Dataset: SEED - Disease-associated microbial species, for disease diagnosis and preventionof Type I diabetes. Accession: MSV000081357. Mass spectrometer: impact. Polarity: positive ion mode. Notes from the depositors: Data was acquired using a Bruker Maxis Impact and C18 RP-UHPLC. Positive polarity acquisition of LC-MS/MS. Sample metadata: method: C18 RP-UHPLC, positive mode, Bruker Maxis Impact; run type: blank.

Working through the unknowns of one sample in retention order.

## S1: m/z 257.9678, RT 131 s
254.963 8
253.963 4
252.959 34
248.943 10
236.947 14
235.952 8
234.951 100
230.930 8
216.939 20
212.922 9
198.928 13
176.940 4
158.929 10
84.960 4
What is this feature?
Likely inorganic or metal-containing ion.

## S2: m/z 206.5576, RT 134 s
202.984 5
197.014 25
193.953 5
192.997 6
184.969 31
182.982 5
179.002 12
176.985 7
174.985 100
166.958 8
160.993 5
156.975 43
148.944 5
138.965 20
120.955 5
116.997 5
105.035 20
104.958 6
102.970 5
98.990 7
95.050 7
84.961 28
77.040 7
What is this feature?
Likely inorganic or metal-containing ion.

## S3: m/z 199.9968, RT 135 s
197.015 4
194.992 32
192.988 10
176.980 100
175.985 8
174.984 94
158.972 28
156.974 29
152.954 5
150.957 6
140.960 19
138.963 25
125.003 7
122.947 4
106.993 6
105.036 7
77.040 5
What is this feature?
Likely inorganic or metal-containing ion.

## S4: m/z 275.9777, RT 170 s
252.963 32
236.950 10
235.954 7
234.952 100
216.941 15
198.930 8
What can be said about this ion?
Likely inorganic or metal-containing ion.

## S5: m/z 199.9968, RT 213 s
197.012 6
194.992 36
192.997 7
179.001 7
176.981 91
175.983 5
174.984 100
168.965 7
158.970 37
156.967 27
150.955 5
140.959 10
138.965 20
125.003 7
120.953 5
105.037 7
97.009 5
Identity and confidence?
Likely inorganic or metal-containing ion.

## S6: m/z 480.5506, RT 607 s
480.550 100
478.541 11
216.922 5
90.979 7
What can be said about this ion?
Likely inorganic or metal-containing ion.

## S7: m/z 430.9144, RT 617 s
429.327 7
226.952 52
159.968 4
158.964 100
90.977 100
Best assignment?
Likely inorganic or metal-containing ion.

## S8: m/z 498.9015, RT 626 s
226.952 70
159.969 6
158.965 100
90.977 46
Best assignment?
Likely salt cluster ion: C7H3O10F6Na6+.

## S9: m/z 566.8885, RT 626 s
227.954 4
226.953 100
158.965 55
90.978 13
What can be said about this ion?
Likely inorganic or metal-containing ion.

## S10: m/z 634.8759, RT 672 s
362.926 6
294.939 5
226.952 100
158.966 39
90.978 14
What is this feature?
Likely inorganic or metal-containing ion.

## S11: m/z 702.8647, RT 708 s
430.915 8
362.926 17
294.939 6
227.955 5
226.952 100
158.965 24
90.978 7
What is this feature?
Likely salt cluster ion: C7H14O21P2Na9+. A better scan would help confirm this.

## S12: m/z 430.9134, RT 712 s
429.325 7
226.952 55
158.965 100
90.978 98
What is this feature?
Likely inorganic or metal-containing ion.

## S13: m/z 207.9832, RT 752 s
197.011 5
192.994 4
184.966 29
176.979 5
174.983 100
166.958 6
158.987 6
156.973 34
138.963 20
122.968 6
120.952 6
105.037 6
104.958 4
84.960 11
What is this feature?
Likely inorganic or metal-containing ion.
